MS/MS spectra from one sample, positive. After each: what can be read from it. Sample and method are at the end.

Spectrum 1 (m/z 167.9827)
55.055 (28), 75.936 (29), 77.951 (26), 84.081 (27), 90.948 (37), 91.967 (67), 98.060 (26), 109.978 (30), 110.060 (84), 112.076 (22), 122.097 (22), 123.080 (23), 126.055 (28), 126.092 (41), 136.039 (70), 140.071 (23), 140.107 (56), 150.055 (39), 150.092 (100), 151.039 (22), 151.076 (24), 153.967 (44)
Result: Reads as inorganic or metal-containing ion. A better scan would help confirm this. RT = 560 s

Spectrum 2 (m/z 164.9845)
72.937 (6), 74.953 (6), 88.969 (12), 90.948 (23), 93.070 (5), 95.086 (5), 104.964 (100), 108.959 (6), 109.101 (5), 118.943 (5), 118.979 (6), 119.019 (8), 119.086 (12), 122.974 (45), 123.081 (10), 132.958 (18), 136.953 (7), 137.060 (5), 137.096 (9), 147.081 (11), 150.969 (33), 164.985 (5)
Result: Reads as iron adduct ion (FeC3H9O4+). RT = 561 s

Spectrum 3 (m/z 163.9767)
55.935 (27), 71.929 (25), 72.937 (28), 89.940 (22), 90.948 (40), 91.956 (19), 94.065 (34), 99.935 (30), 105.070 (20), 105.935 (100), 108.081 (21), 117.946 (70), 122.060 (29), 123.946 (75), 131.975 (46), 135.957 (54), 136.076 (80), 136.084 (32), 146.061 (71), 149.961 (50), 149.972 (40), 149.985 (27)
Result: Reads as inorganic or metal-containing ion. RT = 561 s

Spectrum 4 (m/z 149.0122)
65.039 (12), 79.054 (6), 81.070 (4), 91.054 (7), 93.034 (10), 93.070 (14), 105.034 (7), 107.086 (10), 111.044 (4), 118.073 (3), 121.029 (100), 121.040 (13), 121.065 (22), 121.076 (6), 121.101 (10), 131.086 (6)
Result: Not annotated. RT = 564 s

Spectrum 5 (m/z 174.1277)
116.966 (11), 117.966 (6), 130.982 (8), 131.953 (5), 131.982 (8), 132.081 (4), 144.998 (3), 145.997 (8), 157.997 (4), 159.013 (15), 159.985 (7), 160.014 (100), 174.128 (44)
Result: Best ion formula, uncertain: C12H16N+. This ion alone may not settle the call. Some main peaks are unassigned, so the spectrum may be mixed. RT = 564 s

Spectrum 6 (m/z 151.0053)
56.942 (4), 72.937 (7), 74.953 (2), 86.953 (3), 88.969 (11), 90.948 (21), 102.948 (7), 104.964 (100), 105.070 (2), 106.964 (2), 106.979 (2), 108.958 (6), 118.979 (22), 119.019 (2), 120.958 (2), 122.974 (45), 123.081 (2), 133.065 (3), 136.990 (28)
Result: Reads as inorganic or metal-containing ion. RT = 565 s

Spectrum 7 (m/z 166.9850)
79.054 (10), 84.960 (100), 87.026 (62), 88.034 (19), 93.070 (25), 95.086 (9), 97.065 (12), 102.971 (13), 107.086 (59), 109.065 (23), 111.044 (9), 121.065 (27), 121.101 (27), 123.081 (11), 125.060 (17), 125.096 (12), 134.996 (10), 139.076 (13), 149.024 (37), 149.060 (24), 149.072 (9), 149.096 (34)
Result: Reads as inorganic or metal-containing ion. A better scan would help confirm this. RT = 566 s

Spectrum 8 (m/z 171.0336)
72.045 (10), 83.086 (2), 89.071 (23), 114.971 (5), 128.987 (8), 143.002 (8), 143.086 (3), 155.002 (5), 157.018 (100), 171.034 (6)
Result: Reads as calcium adduct ion (CaC7H10NNa+). RT = 567 s

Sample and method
MS platform: Q Exactive HF
Run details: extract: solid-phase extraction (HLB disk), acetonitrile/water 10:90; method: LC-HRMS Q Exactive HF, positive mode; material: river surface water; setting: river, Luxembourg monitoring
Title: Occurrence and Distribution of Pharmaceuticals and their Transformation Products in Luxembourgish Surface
